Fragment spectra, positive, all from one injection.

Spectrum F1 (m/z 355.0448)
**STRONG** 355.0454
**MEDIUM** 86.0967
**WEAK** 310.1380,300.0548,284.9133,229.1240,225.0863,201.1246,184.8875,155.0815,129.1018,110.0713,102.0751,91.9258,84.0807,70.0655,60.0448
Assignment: Small ions: 155.0815 C7H11N2O2+, 110.0713 C5H8N3+, 86.0967 C5H12N+, 84.0807 C5H10N+, 70.0655 C4H8N+, 60.0448 C2H6NO+. tR 217 s.

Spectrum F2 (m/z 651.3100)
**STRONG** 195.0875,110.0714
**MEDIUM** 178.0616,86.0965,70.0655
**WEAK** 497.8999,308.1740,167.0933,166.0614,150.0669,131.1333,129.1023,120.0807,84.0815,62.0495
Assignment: Small ions: 129.1023 C6H13N2O+, 120.0807 C8H10N+, 110.0714 C5H8N3+, 86.0965 C5H12N+, 84.0815 C5H10N+, 70.0655 C4H8N+. tR 226 s.

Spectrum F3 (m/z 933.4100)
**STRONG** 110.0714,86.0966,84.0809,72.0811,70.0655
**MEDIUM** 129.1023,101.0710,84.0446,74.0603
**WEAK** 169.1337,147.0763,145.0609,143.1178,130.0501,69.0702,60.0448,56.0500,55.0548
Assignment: Small ions: 169.1337 C9H17N2O+, 147.0763 C5H11N2O3+, 145.0609 C5H9N2O3+, 143.1178 C7H15N2O+, 130.0501 C5H8NO3+, 129.1023 C6H13N2O+, 110.0714 C5H8N3+, 101.0710 C4H9N2O+, 86.0966 C5H12N+, 84.0809 C5H10N+, 84.0446 C4H6NO+, 74.0603 C3H8NO+, 72.0811 C4H10N+, 70.0655 C4H8N+, 69.0702 C5H9+, 60.0448 C2H6NO+, 56.0500 C3H6N+, 55.0548 C4H7+. tR 242 s.

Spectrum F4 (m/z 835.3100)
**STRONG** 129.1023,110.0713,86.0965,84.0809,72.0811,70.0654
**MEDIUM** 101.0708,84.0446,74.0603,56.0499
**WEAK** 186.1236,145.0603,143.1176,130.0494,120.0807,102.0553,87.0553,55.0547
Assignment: Small ions: 145.0603 C5H9N2O3+, 130.0494 C5H8NO3+, 129.1023 C6H13N2O+, 120.0807 C8H10N+, 110.0713 C5H8N3+, 102.0553 C4H8NO2+, 101.0708 C4H9N2O+, 87.0553 C3H7N2O+, 86.0965 C5H12N+, 84.0809 C5H10N+, 84.0446 C4H6NO+, 74.0603 C3H8NO+, 72.0811 C4H10N+, 70.0654 C4H8N+, 56.0499 C3H6N+, 55.0547 C4H7+. tR 250 s.

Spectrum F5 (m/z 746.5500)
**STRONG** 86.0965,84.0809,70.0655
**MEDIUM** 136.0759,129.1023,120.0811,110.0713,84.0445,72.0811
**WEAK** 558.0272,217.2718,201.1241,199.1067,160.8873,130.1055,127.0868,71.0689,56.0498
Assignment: Small ions: 136.0759 C8H10NO+, 129.1023 C6H13N2O+, 127.0868 C6H11N2O+, 120.0811 C8H10N+, 110.0713 C5H8N3+, 86.0965 C5H12N+, 84.0809 C5H10N+, 84.0445 C4H6NO+, 72.0811 C4H10N+, 70.0655 C4H8N+, 56.0498 C3H6N+. tR 255 s.

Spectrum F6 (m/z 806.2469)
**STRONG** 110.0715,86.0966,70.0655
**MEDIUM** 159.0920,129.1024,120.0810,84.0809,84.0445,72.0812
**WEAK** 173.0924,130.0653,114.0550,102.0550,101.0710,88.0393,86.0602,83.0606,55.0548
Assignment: Small ions: 173.0924 C7H13N2O3+, 159.0920 C10H11N2+, 130.0653 C9H8N+, 129.1024 C6H13N2O+, 120.0810 C8H10N+, 114.0550 C5H8NO2+, 110.0715 C5H8N3+, 102.0550 C4H8NO2+, 101.0710 C4H9N2O+, 88.0393 C3H6NO2+, 86.0966 C5H12N+, 86.0602 C4H8NO+, 84.0809 C5H10N+, 84.0445 C4H6NO+, 83.0606 C4H7N2+, 72.0812 C4H10N+, 70.0655 C4H8N+. tR 262 s.

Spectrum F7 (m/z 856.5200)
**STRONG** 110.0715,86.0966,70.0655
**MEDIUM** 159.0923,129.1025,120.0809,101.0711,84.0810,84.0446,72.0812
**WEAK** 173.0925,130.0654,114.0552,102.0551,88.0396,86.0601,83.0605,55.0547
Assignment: Small ions: 173.0925 C7H13N2O3+, 159.0923 C10H11N2+, 130.0654 C9H8N+, 129.1025 C6H13N2O+, 120.0809 C8H10N+, 114.0552 C5H8NO2+, 110.0715 C5H8N3+, 102.0551 C4H8NO2+, 101.0711 C4H9N2O+, 88.0396 C3H6NO2+, 86.0966 C5H12N+, 86.0601 C4H8NO+, 84.0810 C5H10N+, 84.0446 C4H6NO+, 72.0812 C4H10N+, 70.0655 C4H8N+, 55.0547 C4H7+. tR 263 s.

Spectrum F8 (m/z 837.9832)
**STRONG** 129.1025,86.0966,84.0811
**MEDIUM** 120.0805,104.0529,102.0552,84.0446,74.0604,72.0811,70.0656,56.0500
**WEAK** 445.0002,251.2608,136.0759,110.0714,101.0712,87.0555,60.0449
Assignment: Small ions: 136.0759 C8H10NO+, 129.1025 C6H13N2O+, 120.0805 C8H10N+, 110.0714 C5H8N3+, 102.0552 C4H8NO2+, 101.0712 C4H9N2O+, 87.0555 C3H7N2O+, 86.0966 C5H12N+, 84.0811 C5H10N+, 84.0446 C4H6NO+, 74.0604 C3H8NO+, 72.0811 C4H10N+, 70.0656 C4H8N+, 60.0449 C2H6NO+, 56.0500 C3H6N+. tR 265 s.

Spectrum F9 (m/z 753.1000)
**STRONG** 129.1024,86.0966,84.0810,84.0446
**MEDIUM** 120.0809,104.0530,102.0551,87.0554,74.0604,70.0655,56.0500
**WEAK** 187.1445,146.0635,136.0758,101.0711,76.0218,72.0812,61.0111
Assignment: Small ions: 136.0758 C8H10NO+, 129.1024 C6H13N2O+, 120.0809 C8H10N+, 102.0551 C4H8NO2+, 101.0711 C4H9N2O+, 87.0554 C3H7N2O+, 86.0966 C5H12N+, 84.0810 C5H10N+, 84.0446 C4H6NO+, 74.0604 C3H8NO+, 72.0812 C4H10N+, 70.0655 C4H8N+, 56.0500 C3H6N+. tR 272 s.

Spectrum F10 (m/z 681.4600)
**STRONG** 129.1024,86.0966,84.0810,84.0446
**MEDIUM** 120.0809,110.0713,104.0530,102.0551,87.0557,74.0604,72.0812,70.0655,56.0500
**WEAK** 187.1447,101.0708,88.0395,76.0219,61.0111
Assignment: Small ions: 129.1024 C6H13N2O+, 120.0809 C8H10N+, 110.0713 C5H8N3+, 102.0551 C4H8NO2+, 101.0708 C4H9N2O+, 88.0395 C3H6NO2+, 87.0557 C3H7N2O+, 86.0966 C5H12N+, 84.0810 C5H10N+, 84.0446 C4H6NO+, 74.0604 C3H8NO+, 72.0812 C4H10N+, 70.0655 C4H8N+, 56.0500 C3H6N+. tR 272 s.

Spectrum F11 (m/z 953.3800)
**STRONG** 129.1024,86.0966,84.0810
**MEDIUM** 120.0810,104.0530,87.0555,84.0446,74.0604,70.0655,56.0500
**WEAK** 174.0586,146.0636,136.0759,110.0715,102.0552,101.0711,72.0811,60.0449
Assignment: Small ions: 136.0759 C8H10NO+, 129.1024 C6H13N2O+, 120.0810 C8H10N+, 110.0715 C5H8N3+, 102.0552 C4H8NO2+, 101.0711 C4H9N2O+, 87.0555 C3H7N2O+, 86.0966 C5H12N+, 84.0810 C5H10N+, 84.0446 C4H6NO+, 74.0604 C3H8NO+, 72.0811 C4H10N+, 70.0655 C4H8N+, 60.0449 C2H6NO+, 56.0500 C3H6N+. tR 274 s.

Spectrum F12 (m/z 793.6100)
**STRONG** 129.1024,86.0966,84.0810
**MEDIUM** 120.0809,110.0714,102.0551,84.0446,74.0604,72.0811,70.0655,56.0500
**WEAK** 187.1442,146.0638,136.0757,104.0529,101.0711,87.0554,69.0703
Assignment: Small ions: 136.0757 C8H10NO+, 129.1024 C6H13N2O+, 120.0809 C8H10N+, 110.0714 C5H8N3+, 102.0551 C4H8NO2+, 101.0711 C4H9N2O+, 87.0554 C3H7N2O+, 86.0966 C5H12N+, 84.0810 C5H10N+, 84.0446 C4H6NO+, 74.0604 C3H8NO+, 72.0811 C4H10N+, 70.0655 C4H8N+, 69.0703 C5H9+, 56.0500 C3H6N+. tR 277 s.

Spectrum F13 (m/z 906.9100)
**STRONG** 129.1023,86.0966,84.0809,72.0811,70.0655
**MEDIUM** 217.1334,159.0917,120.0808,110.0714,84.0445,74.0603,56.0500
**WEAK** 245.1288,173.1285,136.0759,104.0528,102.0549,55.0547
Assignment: Small ions: 173.1285 C8H17N2O2+, 159.0917 C10H11N2+, 136.0759 C8H10NO+, 129.1023 C6H13N2O+, 120.0808 C8H10N+, 110.0714 C5H8N3+, 102.0549 C4H8NO2+, 86.0966 C5H12N+, 84.0809 C5H10N+, 84.0445 C4H6NO+, 74.0603 C3H8NO+, 72.0811 C4H10N+, 70.0655 C4H8N+, 56.0500 C3H6N+, 55.0547 C4H7+. tR 286 s.

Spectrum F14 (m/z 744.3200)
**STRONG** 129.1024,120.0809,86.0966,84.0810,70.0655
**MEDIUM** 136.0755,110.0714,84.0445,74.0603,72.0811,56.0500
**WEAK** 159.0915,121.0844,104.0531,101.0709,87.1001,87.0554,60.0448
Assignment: Small ions: 159.0915 C10H11N2+, 136.0755 C8H10NO+, 129.1024 C6H13N2O+, 120.0809 C8H10N+, 110.0714 C5H8N3+, 101.0709 C4H9N2O+, 87.0554 C3H7N2O+, 86.0966 C5H12N+, 84.0810 C5H10N+, 84.0445 C4H6NO+, 74.0603 C3H8NO+, 72.0811 C4H10N+, 70.0655 C4H8N+, 60.0448 C2H6NO+, 56.0500 C3H6N+. tR 288 s.

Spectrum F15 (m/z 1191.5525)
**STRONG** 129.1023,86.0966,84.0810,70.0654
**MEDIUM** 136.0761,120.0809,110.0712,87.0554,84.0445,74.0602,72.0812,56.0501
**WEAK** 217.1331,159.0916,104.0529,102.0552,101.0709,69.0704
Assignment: Small ions: 159.0916 C10H11N2+, 136.0761 C8H10NO+, 129.1023 C6H13N2O+, 120.0809 C8H10N+, 110.0712 C5H8N3+, 102.0552 C4H8NO2+, 101.0709 C4H9N2O+, 87.0554 C3H7N2O+, 86.0966 C5H12N+, 84.0810 C5H10N+, 84.0445 C4H6NO+, 74.0602 C3H8NO+, 72.0812 C4H10N+, 70.0654 C4H8N+, 69.0704 C5H9+, 56.0501 C3H6N+. tR 292 s.

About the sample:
Organism: Mus musculus
Mass spectrometer: Q Exactive
Study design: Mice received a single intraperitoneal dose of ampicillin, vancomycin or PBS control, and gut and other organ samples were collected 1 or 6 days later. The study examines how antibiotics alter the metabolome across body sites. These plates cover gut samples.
Material: liver
Extract: methanol-water (1:1)
Method: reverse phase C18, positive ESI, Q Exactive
Dataset: ABX 3D Mouse Plates 1-16
Keywords: 3DMouse
MassIVE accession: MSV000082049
